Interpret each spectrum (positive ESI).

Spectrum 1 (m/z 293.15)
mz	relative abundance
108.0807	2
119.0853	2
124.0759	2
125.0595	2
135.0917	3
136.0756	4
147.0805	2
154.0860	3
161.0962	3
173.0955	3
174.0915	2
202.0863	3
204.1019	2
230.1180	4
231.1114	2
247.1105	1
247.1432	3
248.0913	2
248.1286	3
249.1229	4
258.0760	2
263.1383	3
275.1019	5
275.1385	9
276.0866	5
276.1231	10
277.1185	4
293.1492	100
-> Low-mass fragments fit 135.0917 C8H11N2+, 119.0853 C9H11+, 108.0807 C7H10N+. It comes off at 2.4 min.

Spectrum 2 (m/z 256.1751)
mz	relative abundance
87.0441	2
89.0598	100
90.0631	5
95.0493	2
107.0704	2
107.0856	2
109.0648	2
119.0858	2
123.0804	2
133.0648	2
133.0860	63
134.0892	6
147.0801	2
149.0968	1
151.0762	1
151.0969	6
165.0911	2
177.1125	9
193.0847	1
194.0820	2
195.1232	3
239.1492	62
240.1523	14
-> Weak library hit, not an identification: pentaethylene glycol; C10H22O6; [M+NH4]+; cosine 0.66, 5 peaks. It comes off at 2.4 min.

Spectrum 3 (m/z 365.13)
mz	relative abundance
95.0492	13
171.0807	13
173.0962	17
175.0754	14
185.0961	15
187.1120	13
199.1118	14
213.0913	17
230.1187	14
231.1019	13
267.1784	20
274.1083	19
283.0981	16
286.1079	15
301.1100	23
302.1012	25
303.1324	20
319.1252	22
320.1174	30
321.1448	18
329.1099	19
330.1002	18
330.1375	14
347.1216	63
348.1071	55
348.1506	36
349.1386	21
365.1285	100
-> No annotation. It comes off at 2.5 min.

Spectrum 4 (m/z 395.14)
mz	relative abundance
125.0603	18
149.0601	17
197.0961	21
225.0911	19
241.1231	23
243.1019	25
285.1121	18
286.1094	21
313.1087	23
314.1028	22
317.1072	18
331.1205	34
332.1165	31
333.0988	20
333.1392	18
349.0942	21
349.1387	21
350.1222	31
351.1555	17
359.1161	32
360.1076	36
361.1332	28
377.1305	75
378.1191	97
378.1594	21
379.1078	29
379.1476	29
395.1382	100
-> Probably not a sample metabolite as such: calcium adduct ion, CaC13H29N3O6S+. (p = 0.65). It comes off at 2.5 min.

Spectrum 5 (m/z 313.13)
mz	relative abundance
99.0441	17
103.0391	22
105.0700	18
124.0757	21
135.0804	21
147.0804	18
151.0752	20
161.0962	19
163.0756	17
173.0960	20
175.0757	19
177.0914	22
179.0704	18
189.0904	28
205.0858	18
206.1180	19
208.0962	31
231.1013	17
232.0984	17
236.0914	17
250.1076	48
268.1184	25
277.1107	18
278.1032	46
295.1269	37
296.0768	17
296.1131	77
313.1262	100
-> Low-mass fragments fit 105.0700 C8H9+, 103.0391 C4H7O3+. It comes off at 2.5 min.

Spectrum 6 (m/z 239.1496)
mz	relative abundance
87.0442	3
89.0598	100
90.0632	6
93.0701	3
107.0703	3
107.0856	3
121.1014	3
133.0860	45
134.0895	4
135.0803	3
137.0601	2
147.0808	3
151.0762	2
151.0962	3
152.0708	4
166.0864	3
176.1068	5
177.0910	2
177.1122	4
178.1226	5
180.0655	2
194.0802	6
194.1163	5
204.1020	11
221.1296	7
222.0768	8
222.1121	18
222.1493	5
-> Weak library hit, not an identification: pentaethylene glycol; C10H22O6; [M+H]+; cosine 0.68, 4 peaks. Low-mass fragments fit 89.0598 C4H9O2+. Often a marker: 89.0598 (polyethylene glycol unit); isomers are possible. It comes off at 2.5 min.

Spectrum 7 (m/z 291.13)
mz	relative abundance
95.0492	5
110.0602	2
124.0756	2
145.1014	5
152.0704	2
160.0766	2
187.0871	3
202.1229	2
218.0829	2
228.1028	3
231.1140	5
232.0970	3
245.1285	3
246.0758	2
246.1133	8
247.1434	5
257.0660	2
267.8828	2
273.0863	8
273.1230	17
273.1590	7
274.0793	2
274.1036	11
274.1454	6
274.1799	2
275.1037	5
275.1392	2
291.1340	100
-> No annotation. It comes off at 2.5 min.

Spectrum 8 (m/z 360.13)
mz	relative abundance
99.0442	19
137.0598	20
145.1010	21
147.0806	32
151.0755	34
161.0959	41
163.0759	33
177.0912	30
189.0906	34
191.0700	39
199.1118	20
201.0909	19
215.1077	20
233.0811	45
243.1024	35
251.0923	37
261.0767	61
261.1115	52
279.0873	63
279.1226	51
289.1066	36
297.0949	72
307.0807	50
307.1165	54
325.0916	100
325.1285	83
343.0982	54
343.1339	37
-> Low-mass fragments fit 145.1010 C11H13+. It comes off at 2.5 min.

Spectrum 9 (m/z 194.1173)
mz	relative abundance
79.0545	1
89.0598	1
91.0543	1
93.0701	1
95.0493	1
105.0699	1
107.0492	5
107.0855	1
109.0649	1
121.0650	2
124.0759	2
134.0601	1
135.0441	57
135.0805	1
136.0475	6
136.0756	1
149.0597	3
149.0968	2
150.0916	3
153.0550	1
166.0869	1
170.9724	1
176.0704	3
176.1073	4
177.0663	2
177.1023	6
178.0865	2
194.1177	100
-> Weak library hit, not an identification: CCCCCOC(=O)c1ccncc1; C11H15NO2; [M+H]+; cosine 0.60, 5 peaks. Low-mass fragments fit 150.0916 C9H12NO+. It comes off at 2.5 min.

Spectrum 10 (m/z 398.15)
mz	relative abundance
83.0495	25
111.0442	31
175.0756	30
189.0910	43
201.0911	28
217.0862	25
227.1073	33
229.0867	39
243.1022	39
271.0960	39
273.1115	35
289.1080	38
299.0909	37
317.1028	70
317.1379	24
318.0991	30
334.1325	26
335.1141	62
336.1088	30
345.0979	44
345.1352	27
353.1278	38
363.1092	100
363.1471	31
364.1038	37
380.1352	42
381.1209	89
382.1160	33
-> Low-mass fragments fit 83.0495 C5H7O+. It comes off at 2.5 min.

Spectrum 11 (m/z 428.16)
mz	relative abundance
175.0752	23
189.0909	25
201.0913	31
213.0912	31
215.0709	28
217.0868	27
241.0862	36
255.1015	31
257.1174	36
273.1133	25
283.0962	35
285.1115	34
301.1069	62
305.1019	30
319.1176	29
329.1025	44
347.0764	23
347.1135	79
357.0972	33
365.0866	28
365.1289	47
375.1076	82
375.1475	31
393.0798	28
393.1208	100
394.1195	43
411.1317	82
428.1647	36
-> No annotation. It comes off at 2.5 min.

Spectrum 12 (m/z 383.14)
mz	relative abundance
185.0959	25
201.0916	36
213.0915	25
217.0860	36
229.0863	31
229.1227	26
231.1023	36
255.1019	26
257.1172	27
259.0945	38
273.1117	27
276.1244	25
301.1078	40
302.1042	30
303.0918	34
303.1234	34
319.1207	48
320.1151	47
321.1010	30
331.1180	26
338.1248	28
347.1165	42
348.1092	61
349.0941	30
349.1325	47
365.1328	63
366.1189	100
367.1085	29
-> Reads as metal adduct ion. (p = 0.67). It comes off at 2.5 min.

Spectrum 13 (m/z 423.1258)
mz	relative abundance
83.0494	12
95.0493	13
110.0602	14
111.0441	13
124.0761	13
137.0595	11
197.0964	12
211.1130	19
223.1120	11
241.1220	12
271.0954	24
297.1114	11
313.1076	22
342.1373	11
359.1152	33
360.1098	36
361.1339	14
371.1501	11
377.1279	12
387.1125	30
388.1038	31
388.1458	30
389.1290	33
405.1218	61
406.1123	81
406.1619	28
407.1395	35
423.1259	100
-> Low-mass fragments fit 124.0761 C7H10NO+, 83.0494 C5H7O+. It comes off at 2.5 min.

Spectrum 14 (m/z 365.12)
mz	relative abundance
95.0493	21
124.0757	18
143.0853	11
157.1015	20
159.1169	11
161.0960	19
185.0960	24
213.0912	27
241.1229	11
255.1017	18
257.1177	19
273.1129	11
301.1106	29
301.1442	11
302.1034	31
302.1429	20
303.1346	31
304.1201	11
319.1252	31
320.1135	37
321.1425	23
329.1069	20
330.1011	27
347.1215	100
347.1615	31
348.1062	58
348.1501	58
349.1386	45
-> Low-mass fragments fit 159.1169 C12H15+, 157.1015 C12H13+, 143.0853 C11H11+. It comes off at 2.6 min.

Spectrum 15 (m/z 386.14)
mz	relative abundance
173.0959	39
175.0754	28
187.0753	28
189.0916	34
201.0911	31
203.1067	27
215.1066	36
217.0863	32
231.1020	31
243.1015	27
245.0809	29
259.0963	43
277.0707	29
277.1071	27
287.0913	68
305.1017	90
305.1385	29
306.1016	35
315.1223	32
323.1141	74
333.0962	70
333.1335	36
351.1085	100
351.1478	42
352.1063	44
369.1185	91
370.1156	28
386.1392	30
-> Probably not a sample metabolite as such: calcium adduct ion, CaC17H29NO4Cl+. (p = 0.70). It comes off at 2.6 min.

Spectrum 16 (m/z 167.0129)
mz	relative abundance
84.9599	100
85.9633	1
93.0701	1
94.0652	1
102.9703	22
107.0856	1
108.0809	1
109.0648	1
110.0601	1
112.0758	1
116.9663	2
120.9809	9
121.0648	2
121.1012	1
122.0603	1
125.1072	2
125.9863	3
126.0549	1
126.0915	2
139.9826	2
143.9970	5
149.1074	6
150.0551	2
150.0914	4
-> Reads as inorganic or metal-containing ion. (p = 0.80). It comes off at 2.6 min.

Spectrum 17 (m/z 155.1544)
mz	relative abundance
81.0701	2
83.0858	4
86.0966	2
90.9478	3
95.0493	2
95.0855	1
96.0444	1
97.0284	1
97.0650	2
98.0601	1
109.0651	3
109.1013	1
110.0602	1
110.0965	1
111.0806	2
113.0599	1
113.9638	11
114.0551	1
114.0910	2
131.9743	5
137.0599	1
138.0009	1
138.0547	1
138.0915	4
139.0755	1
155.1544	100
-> Low-mass fragments fit 110.0965 C7H12N+, 109.1013 C8H13+, 95.0855 C7H11+, 86.0966 C5H12N+, 83.0858 C6H11+, 81.0701 C6H9+. Often a marker: 86.0966 (leucine or isoleucine immonium); isomers are possible. It comes off at 2.6 min.

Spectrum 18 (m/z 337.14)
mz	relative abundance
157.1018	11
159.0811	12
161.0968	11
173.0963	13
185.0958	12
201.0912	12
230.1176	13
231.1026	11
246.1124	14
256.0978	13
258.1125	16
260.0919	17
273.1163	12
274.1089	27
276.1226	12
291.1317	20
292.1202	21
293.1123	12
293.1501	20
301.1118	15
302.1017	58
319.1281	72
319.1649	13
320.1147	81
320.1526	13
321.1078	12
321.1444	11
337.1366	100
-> Low-mass fragments fit 157.1018 C12H13+. It comes off at 2.6 min.

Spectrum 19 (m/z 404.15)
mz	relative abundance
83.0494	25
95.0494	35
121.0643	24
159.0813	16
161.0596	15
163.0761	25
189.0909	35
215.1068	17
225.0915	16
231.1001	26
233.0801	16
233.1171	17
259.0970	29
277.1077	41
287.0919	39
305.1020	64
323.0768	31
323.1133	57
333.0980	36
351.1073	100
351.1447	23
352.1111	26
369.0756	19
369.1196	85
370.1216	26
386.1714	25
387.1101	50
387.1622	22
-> Low-mass fragments fit 95.0494 C6H7O+, 83.0494 C5H7O+. It comes off at 2.6 min.

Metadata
Source given for the study: environmental samples
Acquired on: Q Exactive
Preparation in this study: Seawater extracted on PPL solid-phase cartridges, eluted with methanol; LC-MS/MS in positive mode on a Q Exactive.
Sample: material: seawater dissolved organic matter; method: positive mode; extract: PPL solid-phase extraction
Data set: Marine DOM Hawaii K-Bay Survey
Tags: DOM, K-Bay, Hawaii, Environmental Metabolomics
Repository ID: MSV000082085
